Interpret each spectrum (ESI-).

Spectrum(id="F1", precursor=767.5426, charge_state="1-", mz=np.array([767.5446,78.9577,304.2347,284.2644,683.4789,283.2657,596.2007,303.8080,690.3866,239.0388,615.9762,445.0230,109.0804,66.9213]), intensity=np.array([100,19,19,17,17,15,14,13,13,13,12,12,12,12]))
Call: The ion is C43H77NO8P-. The selected precursor is its M+1 isotope peak. Eluted at 849 s.

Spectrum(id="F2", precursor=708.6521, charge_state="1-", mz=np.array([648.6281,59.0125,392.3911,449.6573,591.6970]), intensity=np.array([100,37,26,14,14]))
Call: The ion is C44H86NO5-. Eluted at 998 s.

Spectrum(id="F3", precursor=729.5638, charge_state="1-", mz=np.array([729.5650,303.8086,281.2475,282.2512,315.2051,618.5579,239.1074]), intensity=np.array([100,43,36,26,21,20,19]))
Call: The ion is C41H79NO7P-. The selected precursor is its M+1 isotope peak. Eluted at 881 s.

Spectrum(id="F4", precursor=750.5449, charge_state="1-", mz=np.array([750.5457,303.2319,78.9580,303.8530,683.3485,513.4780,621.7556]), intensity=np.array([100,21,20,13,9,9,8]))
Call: Ion formula probably C43H77NO7P-. Eluted at 871 s.

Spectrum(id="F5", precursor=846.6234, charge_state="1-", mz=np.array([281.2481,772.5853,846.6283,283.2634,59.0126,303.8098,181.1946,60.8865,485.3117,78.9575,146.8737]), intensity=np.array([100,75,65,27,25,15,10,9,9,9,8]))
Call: Ion formula probably C46H89NO10P-. The call may need more than this one scan. Eluted at 879 s.

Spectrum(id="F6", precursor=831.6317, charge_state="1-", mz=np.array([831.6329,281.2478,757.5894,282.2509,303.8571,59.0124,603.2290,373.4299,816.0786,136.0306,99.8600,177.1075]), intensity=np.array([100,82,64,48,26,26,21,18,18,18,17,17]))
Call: The ion is C46H89NO9P-. The selected precursor is its M+1 isotope peak. Eluted at 865 s.

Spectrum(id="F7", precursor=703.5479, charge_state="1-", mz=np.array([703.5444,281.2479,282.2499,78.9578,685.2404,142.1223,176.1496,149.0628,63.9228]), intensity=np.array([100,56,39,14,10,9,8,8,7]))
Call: Ion formula probably C39H77NO7P-. The selected precursor is its M+1 isotope peak. Eluted at 878 s.

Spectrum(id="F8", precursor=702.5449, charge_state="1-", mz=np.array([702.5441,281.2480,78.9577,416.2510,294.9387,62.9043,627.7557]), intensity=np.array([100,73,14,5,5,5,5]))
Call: Ion formula probably C39H77NO7P-. Eluted at 877 s.

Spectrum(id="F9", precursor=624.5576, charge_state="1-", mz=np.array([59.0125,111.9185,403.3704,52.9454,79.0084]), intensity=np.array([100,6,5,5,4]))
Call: Ion formula probably C38H74NO5-. Eluted at 932 s.

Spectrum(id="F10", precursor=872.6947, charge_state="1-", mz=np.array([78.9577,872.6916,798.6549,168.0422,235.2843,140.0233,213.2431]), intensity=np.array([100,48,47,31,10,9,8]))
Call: The ion is C49H96N2O8P-. The selected precursor is its M+1 isotope peak. Eluted at 917 s.

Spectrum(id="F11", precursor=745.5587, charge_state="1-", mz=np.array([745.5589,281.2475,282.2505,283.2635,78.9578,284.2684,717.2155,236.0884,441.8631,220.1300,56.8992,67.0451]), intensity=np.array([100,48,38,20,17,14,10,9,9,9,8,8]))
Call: The ion is C41H79NO8P-. The selected precursor is its M+1 isotope peak. Eluted at 892 s.

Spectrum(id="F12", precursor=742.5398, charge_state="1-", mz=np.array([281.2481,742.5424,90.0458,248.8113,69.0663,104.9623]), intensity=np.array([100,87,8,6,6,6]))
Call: The ion is C41H77NO8P-. Eluted at 849 s.

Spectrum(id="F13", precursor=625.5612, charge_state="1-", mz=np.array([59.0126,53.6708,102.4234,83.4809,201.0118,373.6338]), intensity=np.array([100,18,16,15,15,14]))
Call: Ion formula probably C38H74NO5-. The selected precursor is its M+1 isotope peak. Eluted at 934 s.

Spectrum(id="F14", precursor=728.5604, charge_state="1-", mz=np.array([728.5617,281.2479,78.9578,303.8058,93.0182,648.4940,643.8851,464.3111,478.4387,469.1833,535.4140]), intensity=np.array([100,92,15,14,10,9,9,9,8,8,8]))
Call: The ion is C41H79NO7P-. Eluted at 879 s.

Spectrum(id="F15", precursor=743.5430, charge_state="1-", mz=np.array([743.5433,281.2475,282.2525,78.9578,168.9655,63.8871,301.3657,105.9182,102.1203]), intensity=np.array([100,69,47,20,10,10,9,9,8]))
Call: Ion formula probably C41H77NO8P-. The selected precursor is its M+1 isotope peak. Eluted at 849 s.

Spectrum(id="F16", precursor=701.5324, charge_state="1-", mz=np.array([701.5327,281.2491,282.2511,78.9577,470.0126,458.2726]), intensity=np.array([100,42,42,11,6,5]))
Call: Ion formula probably C39H75NO7P-. The selected precursor is its M+1 isotope peak. Eluted at 871 s.

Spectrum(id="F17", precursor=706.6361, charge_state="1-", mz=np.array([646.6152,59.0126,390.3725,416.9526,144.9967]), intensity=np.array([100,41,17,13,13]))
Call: Ion formula probably C44H84NO5-. Eluted at 966 s.

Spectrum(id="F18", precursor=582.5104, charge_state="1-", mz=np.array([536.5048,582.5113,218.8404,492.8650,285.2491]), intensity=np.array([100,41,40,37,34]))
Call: The ion is C35H68NO5-. This scan alone may not settle the call. Eluted at 842 s.

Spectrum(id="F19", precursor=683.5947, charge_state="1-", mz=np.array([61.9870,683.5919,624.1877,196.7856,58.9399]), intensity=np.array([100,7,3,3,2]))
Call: Likely inorganic or metal-containing ion. Confidence 0.65. Eluted at 966 s.

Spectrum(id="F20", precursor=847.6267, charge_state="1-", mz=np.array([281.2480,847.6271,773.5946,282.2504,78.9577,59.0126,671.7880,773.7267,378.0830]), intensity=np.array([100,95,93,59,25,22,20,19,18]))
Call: The ion is C46H89NO10P-. The selected precursor is its M+1 isotope peak. Eluted at 881 s.

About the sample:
Sample origin: Mus musculus
Acquired on: Thermo Q Exactive HF hybrid Orbitrap
Study design: Murine pancreatic cancer cells were treated with the glutamine antagonist DON or vehicle and analysed by lipidomics. The study asks how broad glutamine antagonism changes membrane lipid levels in PDAC cells.
This injection: material: Cultured cells; treatment: vehicle; chromatography: HILIC; WatersTM CSH-C18 (2.1 x100 mm, 1.7 μm); vehicle: Vehicle
Data set: Targeting Pancreatic Cancer Metabolic Dependencies through Glutamine Antagonism (Lipidomics mus musculus)
